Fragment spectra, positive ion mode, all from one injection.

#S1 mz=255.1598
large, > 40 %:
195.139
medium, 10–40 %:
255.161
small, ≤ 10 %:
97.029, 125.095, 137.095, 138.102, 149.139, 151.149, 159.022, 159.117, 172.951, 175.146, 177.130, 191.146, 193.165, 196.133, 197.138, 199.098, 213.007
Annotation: Likely formula C14H22O4 ([M+H]+, ion C14H23O4+). This scan alone may not settle the call. Elutes at 219 s.
Assigned peaks: 255.161: C14H23O4+ precursor | 195.139: C12H19O2+ loss of C2H4O2 | 175.146: C13H19+ loss of CH4O4 | 159.117: C12H15+ loss of C2H8O4 | 151.149: C11H19+ | 137.095: C9H13O+ | 125.095: C8H13O+ | 97.029: C5H5O2+

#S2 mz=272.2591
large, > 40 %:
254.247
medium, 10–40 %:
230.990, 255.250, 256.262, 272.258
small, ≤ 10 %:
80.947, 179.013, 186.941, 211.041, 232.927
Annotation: Tentative composition C16H34NO2+. Elutes at 226 s.
Ranked candidates for C16H33NO2 [M+H]+: 3-dehydrohexadecasphinganine, CCCCCCCCCCCCCC(=O)C(N)CO: 0.17 | other: 0.83
Assigned peaks: 272.258: C16H34NO2+ precursor | 254.247: C16H32NO+ loss of H2O

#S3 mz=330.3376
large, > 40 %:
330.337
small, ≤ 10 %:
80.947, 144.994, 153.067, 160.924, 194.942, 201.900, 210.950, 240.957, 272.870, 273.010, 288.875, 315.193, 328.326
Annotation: Tentative composition C20H44NO2+. This scan alone may not settle the call. Elutes at 266 s.

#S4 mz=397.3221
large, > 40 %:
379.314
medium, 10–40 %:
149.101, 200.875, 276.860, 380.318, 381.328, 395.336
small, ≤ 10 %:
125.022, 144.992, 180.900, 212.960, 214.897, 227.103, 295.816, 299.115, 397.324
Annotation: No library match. Ranked ion formulas (unconfirmed): C24H46O2P+ 0.09. Elutes at 271 s.

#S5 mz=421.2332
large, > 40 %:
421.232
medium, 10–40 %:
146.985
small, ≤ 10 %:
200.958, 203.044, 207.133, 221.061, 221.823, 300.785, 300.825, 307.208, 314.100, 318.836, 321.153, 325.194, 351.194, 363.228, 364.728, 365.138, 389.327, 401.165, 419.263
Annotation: The ion is C18H39NaO7P+. This scan alone may not settle the call. Elutes at 276 s.

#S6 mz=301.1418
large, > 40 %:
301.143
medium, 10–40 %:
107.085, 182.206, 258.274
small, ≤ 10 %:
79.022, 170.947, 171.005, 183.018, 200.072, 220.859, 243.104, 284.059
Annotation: Tentative composition C16H22NaO4+. This scan alone may not settle the call. Elutes at 281 s.

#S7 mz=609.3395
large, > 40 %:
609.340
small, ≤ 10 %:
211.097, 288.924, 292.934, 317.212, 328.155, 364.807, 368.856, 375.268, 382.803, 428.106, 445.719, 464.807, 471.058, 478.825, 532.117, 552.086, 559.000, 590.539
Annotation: The ion is C34H50NaO8+. This ion alone may not settle the call. Elutes at 293 s.

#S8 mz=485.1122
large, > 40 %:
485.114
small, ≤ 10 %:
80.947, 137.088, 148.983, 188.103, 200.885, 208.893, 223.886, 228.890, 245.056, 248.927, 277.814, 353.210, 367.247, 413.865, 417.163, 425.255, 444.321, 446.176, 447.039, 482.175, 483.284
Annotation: Tentative composition C23H21F3N2NaO3S+. This ion alone may not settle the call. Elutes at 305 s.

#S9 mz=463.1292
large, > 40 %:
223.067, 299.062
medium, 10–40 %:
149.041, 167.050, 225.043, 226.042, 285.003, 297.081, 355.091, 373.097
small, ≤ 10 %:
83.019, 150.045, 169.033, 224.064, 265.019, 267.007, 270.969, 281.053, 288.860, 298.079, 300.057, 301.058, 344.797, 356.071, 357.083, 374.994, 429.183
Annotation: Tentative composition C23H22F3N2O3S+. Elutes at 306 s.

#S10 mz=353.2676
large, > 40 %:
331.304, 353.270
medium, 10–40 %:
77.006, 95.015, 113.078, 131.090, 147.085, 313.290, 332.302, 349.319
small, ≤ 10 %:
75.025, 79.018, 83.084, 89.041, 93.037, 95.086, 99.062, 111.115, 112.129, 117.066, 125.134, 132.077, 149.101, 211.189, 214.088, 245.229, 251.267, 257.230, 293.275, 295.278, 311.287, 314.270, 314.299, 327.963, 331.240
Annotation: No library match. No confident formula. Elutes at 312 s.

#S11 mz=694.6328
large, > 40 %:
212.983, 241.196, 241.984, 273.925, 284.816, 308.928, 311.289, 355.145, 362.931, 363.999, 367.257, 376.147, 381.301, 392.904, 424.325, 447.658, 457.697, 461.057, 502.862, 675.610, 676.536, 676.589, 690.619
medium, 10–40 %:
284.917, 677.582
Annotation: Tentative composition C43H84NO5+. Elutes at 315 s.

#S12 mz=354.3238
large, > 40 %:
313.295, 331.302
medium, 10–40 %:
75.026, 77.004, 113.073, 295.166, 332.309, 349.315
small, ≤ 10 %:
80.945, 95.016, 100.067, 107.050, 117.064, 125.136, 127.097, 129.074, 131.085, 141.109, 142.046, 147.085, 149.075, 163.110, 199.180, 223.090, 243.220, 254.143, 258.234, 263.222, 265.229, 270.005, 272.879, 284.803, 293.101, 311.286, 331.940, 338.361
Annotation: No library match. No confident formula. Elutes at 316 s.

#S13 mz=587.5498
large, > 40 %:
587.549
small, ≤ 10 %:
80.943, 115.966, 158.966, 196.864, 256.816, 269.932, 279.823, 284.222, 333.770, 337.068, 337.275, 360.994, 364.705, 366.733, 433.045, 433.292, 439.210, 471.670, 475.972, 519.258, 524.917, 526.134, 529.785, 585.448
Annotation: Tentative composition C36H72N2NaO2+. This ion alone may not settle the call. Elutes at 319 s.

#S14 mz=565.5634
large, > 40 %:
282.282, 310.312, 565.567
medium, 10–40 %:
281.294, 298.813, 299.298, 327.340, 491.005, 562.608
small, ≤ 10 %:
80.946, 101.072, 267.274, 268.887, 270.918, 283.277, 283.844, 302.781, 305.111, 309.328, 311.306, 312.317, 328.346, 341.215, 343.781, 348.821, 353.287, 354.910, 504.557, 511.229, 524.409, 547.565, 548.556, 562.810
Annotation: Tentative composition C36H73N2O2+. Elutes at 320 s.

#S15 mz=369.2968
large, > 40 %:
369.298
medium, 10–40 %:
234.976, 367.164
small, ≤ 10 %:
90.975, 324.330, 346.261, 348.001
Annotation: Tentative composition C20H42NaO4+. This ion alone may not settle the call. Elutes at 320 s.

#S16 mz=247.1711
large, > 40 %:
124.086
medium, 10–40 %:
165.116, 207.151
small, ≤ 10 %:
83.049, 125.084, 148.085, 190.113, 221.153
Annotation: Tentative composition C16H23O2+. This scan alone may not settle the call. Elutes at 321 s.
Assigned peaks: 221.153: C14H21O2+ loss of C2H2 | 83.049: C5H7O+

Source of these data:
Mass spectrometer: maXis
Run type: blank
Data set: DrugMetabolism
